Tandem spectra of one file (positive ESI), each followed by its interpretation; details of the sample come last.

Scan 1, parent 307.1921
167.034  100% C8H7O4+
307.191  85% C18H27O4+ precursor
185.045  37%
251.165  10% C15H23O3+
279.196  10% C17H27O3+
141.055  8% C7H9O3+
168.038  8%
289.181  7% C18H25O3+
181.087  5% C10H13O3+
125.060  4% C7H9O2+
261.185  4% C17H25O2+
Assignment: Likely formula C18H26O4 ([M+H]+, ion C18H27O4+). Confidence 0.80. RT 741 s.
Ranked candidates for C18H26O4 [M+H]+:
1-(2-hydroxy-5-propanoylfuran-3-yl)-2-methyldec-2-en-1-one, CCCCCCCC=C(C)C(=O)c1cc(C(=O)CC)oc1O: 0.20
Iso-malleicyprol, CCCCCCCC=C(C)C(=O)c1cc(C2(O)CC2)oc1O: 0.17
something else: 0.63

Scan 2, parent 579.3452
120.045  100% C7H6NO+
290.175  45% C17H24NO3+
153.128  23% C10H17O+
121.048  8%
291.178  8%
Assignment: Tentative composition C34H47N2O6+. Confidence 0.65. RT 743 s.

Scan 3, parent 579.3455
120.045  100% C7H6NO+
290.176  42% C17H24NO3+
153.128  23% C10H17O+
121.048  8%
291.179  7%
Assignment: Tentative composition C34H47N2O6+. Confidence 0.65. RT 745 s.

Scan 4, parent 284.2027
284.202  100% C19H26NO+ precursor
173.084  50%
174.089  9%
184.077  8% C12H10NO+
186.092  8% C12H12NO+
198.092  7% C13H12NO+
144.082  6% C10H10N+
172.076  3% C11H10NO+
187.099  3%
200.108  3% C13H14NO+
145.088  2%
Assignment: Tentatively 3-methyl-2-[(E)-non-2-enyl]-1H-quinolin-4-one, CCCCCCC=CCc1[nH]c2ccccc2c(=O)c1C (C19H25NO, [M+H]+). Class: Quinolines and derivatives. Confidence 0.62. RT 746 s.
Ranked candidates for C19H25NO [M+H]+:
3-methyl-2-[(E)-non-2-enyl]-1H-quinolin-4-one, CCCCCCC=CCc1[nH]c2ccccc2c(=O)c1C: 0.62
2-methyl-3-[(Z)-non-2-enyl]-1H-quinolin-4-one, CCCCCCC=CCc1c(C)[nH]c2ccccc2c1=O: 0.06
something else: 0.32

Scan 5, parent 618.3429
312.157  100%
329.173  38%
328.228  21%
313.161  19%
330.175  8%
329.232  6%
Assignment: Tentative formulas, best first: C30H53NO10P+ (score 0.23, explains 100%). RT 746 s.

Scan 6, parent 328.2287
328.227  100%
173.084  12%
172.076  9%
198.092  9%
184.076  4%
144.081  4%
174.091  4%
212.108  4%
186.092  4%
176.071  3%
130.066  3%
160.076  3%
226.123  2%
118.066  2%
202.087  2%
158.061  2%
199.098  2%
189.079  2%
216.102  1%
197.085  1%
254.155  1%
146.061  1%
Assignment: Tentative formulas, best first: C21H30NO2+ (score 0.87, explains 96%). The first would be C21H29NO2 as [M+H]+. Under C21H30NO2+: fragments: 254.155 C17H20NO+, 226.123 C15H16NO+, 216.102 C13H14NO2+, 212.108 C14H14NO+, 202.087 C12H12NO2+, 198.092 C13H12NO+, 186.092 C12H12NO+, 184.076 C12H10NO+, 176.071 C10H10NO2+, 174.091 C11H12NO+, 172.076 C11H10NO+, 160.076 C10H10NO+, 158.061 C10H8NO+, 146.061 C9H8NO+, 144.081 C10H10N+, 130.066 C9H8N+, 118.066 C8H8N+. RT 747 s.

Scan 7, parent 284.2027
284.201  100% C19H26NO+ precursor
173.084  53%
184.076  7% C12H10NO+
174.088  7%
198.092  7% C13H12NO+
186.092  6% C12H12NO+
144.081  6% C10H10N+
200.107  3% C13H14NO+
172.077  3% C11H10NO+
Assignment: Tentatively 3-methyl-2-[(E)-non-2-enyl]-1H-quinolin-4-one, CCCCCCC=CCc1[nH]c2ccccc2c(=O)c1C (C19H25NO, [M+H]+). Confidence 0.62. RT 747 s.
Ranked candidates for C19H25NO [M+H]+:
3-methyl-2-[(E)-non-2-enyl]-1H-quinolin-4-one, CCCCCCC=CCc1[nH]c2ccccc2c(=O)c1C: 0.62
2-methyl-3-[(Z)-non-2-enyl]-1H-quinolin-4-one, CCCCCCC=CCc1c(C)[nH]c2ccccc2c1=O: 0.06
something else: 0.32

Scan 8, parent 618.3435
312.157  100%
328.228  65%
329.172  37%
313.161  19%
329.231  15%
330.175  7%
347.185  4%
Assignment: Tentative formulas, best first: C30H53NO10P+ (score 0.24, explains 100%). RT 747 s.

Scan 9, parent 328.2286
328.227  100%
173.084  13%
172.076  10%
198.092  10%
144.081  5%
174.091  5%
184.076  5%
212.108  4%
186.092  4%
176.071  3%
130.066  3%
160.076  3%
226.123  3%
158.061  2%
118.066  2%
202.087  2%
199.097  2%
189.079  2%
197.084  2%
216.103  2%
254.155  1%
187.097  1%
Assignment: Tentative formulas, best first: C21H30NO2+ (score 0.85, explains 96%). The first would be C21H29NO2 as [M+H]+. Under C21H30NO2+: fragments: 254.155 C17H20NO+, 226.123 C15H16NO+, 216.103 C13H14NO2+, 212.108 C14H14NO+, 202.087 C12H12NO2+, 198.092 C13H12NO+, 186.092 C12H12NO+, 184.076 C12H10NO+, 176.071 C10H10NO2+, 174.091 C11H12NO+, 172.076 C11H10NO+, 160.076 C10H10NO+, 158.061 C10H8NO+, 144.081 C10H10N+, 130.066 C9H8N+, 118.066 C8H8N+. RT 748 s.

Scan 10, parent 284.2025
284.201  100% C19H26NO+ precursor
173.084  50%
184.077  8% C12H10NO+
174.089  7%
186.092  6% C12H12NO+
198.092  6% C13H12NO+
144.081  5% C10H10N+
265.217  4%
172.076  3% C11H10NO+
187.099  3%
212.108  2% C14H14NO+
Assignment: Tentatively 3-methyl-2-[(E)-non-2-enyl]-1H-quinolin-4-one, CCCCCCC=CCc1[nH]c2ccccc2c(=O)c1C (C19H25NO, [M+H]+). Confidence 0.62. RT 748 s.
Ranked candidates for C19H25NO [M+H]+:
3-methyl-2-[(E)-non-2-enyl]-1H-quinolin-4-one, CCCCCCC=CCc1[nH]c2ccccc2c(=O)c1C: 0.62
2-methyl-3-[(Z)-non-2-enyl]-1H-quinolin-4-one, CCCCCCC=CCc1c(C)[nH]c2ccccc2c1=O: 0.06
something else: 0.32

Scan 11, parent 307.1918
167.034  100% C8H7O4+
307.191  86% C18H27O4+ precursor
185.045  38%
279.196  11% C17H27O3+
168.038  10%
289.181  9% C18H25O3+
251.164  9% C15H23O3+
141.055  8% C7H9O3+
167.143  7% C11H19O+
181.086  6% C10H13O3+
261.185  5% C17H25O2+
197.081  5% C10H13O4+
209.082  4% C11H13O4+
139.040  4% C7H7O3+
Assignment: Likely formula C18H26O4 ([M+H]+, ion C18H27O4+). Confidence 0.80. RT 752 s.
Ranked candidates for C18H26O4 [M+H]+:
1-(2-hydroxy-5-propanoylfuran-3-yl)-2-methyldec-2-en-1-one, CCCCCCCC=C(C)C(=O)c1cc(C(=O)CC)oc1O: 0.20
Iso-malleicyprol, CCCCCCCC=C(C)C(=O)c1cc(C2(O)CC2)oc1O: 0.17
something else: 0.63

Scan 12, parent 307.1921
167.034  100% C8H7O4+
307.191  90% C18H27O4+ precursor
185.045  37%
167.143  11% C11H19O+
251.165  11% C15H23O3+
279.196  10% C17H27O3+
141.055  10% C7H9O3+
168.038  9%
289.182  6% C18H25O3+
181.087  5% C10H13O3+
113.060  5% C6H9O2+
261.187  5% C17H25O2+
Assignment: Likely formula C18H26O4 ([M+H]+, ion C18H27O4+). Confidence 0.81. RT 754 s.
Ranked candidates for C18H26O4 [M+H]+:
1-(2-hydroxy-5-propanoylfuran-3-yl)-2-methyldec-2-en-1-one, CCCCCCCC=C(C)C(=O)c1cc(C(=O)CC)oc1O: 0.20
Iso-malleicyprol, CCCCCCCC=C(C)C(=O)c1cc(C2(O)CC2)oc1O: 0.17
something else: 0.63

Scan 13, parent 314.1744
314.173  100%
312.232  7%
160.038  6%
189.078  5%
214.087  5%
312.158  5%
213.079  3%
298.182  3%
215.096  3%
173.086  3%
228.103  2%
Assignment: Composition C17H25NNaO3+; not identified further. This scan alone may not settle the call. RT 754 s.

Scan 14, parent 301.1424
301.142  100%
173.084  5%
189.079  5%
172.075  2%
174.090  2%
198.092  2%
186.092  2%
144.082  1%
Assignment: Probably not a sample metabolite as such: calcium adduct ion, CaC10H26N2O4Na+. Confidence 0.57. RT 755 s.

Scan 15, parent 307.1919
167.034  100% C8H7O4+
307.191  94% C18H27O4+ precursor
185.045  41%
167.144  13% C11H19O+
279.196  10% C17H27O3+
251.165  10% C15H23O3+
168.037  7%
141.056  7% C7H9O3+
289.180  7% C18H25O3+
197.082  6% C10H13O4+
181.086  6% C10H13O3+
261.186  6% C17H25O2+
113.061  5% C6H9O2+
95.086  4% C7H11+
186.048  4%
Assignment: Likely formula C18H26O4 ([M+H]+, ion C18H27O4+). Confidence 0.81. RT 755 s.
Ranked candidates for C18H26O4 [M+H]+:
1-(2-hydroxy-5-propanoylfuran-3-yl)-2-methyldec-2-en-1-one, CCCCCCCC=C(C)C(=O)c1cc(C(=O)CC)oc1O: 0.20
Iso-malleicyprol, CCCCCCCC=C(C)C(=O)c1cc(C2(O)CC2)oc1O: 0.17
something else: 0.63

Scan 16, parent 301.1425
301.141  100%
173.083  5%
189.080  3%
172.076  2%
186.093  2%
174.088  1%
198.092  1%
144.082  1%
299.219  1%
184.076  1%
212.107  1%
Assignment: Probably not a sample metabolite as such: calcium adduct ion, CaC10H26N2O4Na+. Confidence 0.57. RT 756 s.

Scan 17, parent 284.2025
284.202  100% C19H26NO+ precursor
173.084  47%
184.076  7% C12H10NO+
174.089  7%
186.092  7% C12H12NO+
144.081  6% C10H10N+
198.092  5% C13H12NO+
199.098  3%
200.106  3% C13H14NO+
172.076  3% C11H10NO+
212.109  2% C14H14NO+
187.097  2%
Assignment: Tentatively 3-methyl-2-[(E)-non-2-enyl]-1H-quinolin-4-one, CCCCCCC=CCc1[nH]c2ccccc2c(=O)c1C (C19H25NO, [M+H]+). Confidence 0.62. RT 760 s.
Ranked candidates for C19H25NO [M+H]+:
3-methyl-2-[(E)-non-2-enyl]-1H-quinolin-4-one, CCCCCCC=CCc1[nH]c2ccccc2c(=O)c1C: 0.62
2-methyl-3-[(Z)-non-2-enyl]-1H-quinolin-4-one, CCCCCCC=CCc1c(C)[nH]c2ccccc2c1=O: 0.06
something else: 0.32

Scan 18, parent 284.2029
284.201  100% C19H26NO+ precursor
173.084  48%
174.088  8%
184.076  8% C12H10NO+
186.092  7% C12H12NO+
198.092  7% C13H12NO+
144.082  5% C10H10N+
200.106  3% C13H14NO+
187.099  3%
172.075  3% C11H10NO+
Assignment: Tentatively 3-methyl-2-[(E)-non-2-enyl]-1H-quinolin-4-one, CCCCCCC=CCc1[nH]c2ccccc2c(=O)c1C (C19H25NO, [M+H]+). Confidence 0.62. RT 761 s.
Ranked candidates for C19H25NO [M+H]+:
3-methyl-2-[(E)-non-2-enyl]-1H-quinolin-4-one, CCCCCCC=CCc1[nH]c2ccccc2c(=O)c1C: 0.62
2-methyl-3-[(Z)-non-2-enyl]-1H-quinolin-4-one, CCCCCCC=CCc1c(C)[nH]c2ccccc2c1=O: 0.06
something else: 0.32

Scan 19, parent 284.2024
284.201  100% C19H26NO+ precursor
173.084  53%
184.076  9% C12H10NO+
174.088  8%
186.092  8% C12H12NO+
198.092  7% C13H12NO+
144.081  6% C10H10N+
187.099  4%
200.107  3% C13H14NO+
212.108  3% C14H14NO+
172.077  3% C11H10NO+
199.097  3%
Assignment: Tentatively 3-methyl-2-[(E)-non-2-enyl]-1H-quinolin-4-one, CCCCCCC=CCc1[nH]c2ccccc2c(=O)c1C (C19H25NO, [M+H]+). Confidence 0.62. RT 762 s.
Ranked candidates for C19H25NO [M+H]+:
3-methyl-2-[(E)-non-2-enyl]-1H-quinolin-4-one, CCCCCCC=CCc1[nH]c2ccccc2c(=O)c1C: 0.62
2-methyl-3-[(Z)-non-2-enyl]-1H-quinolin-4-one, CCCCCCC=CCc1c(C)[nH]c2ccccc2c1=O: 0.06
something else: 0.32

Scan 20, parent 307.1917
307.190  100% C18H27O4+ precursor
167.035  80% C8H7O4+
185.045  28%
279.195  10% C17H27O3+
141.055  7% C7H9O3+
168.038  7%
251.165  6% C15H23O3+
289.181  6% C18H25O3+
167.144  4% C11H19O+
125.060  4% C7H9O2+
139.040  4% C7H7O3+
111.008  4% C5H3O3+
181.086  3% C10H13O3+
261.186  3% C17H25O2+
209.081  3% C11H13O4+
197.082  3% C10H13O4+
Assignment: Likely formula C18H26O4 ([M+H]+, ion C18H27O4+). Confidence 0.81. RT 766 s.
Ranked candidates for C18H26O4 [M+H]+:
1-(2-hydroxy-5-propanoylfuran-3-yl)-2-methyldec-2-en-1-one, CCCCCCCC=C(C)C(=O)c1cc(C(=O)CC)oc1O: 0.20
Iso-malleicyprol, CCCCCCCC=C(C)C(=O)c1cc(C2(O)CC2)oc1O: 0.17
something else: 0.63

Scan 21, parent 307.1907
307.189  100% C18H27O4+ precursor
167.035  29% C8H7O4+
185.045  11%
279.196  3% C17H27O3+
168.038  3%
251.164  3% C15H23O3+
289.181  3% C18H25O3+
141.055  3% C7H9O3+
113.060  2% C6H9O2+
167.144  2% C11H19O+
181.087  1% C10H13O3+
139.040  1% C7H7O3+
186.049  1%
111.008  1% C5H3O3+
261.190  1%
Assignment: Likely formula C18H26O4 ([M+H]+, ion C18H27O4+). Confidence 0.81. RT 768 s.
Ranked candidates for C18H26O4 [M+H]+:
1-(2-hydroxy-5-propanoylfuran-3-yl)-2-methyldec-2-en-1-one, CCCCCCCC=C(C)C(=O)c1cc(C(=O)CC)oc1O: 0.20
Iso-malleicyprol, CCCCCCCC=C(C)C(=O)c1cc(C2(O)CC2)oc1O: 0.17
something else: 0.63

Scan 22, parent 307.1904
307.188  100% C18H27O4+ precursor
167.034  22% C8H7O4+
185.045  8%
251.165  2% C15H23O3+
141.055  2% C7H9O3+
279.195  2% C17H27O3+
168.038  2%
289.181  2% C18H25O3+
181.088  1% C10H13O3+
261.186  1% C17H25O2+
111.009  1% C5H3O3+
167.143  1% C11H19O+
Assignment: Likely formula C18H26O4 ([M+H]+, ion C18H27O4+). Confidence 0.81. RT 769 s.
Ranked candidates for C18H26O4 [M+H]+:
1-(2-hydroxy-5-propanoylfuran-3-yl)-2-methyldec-2-en-1-one, CCCCCCCC=C(C)C(=O)c1cc(C(=O)CC)oc1O: 0.20
Iso-malleicyprol, CCCCCCCC=C(C)C(=O)c1cc(C2(O)CC2)oc1O: 0.17
something else: 0.63

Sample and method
Sample origin: Burkholderia
Acquired on: impact
Preparation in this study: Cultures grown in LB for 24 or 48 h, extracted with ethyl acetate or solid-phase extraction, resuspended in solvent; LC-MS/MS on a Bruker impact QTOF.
Time: 24 h
Extract: ethyl acetate
Medium: LB
Strain: Burkholderia multivorans CF-1
Dataset: Burkholderia trimethoprim LB
Tags: Burkholderia, Trimethoprim
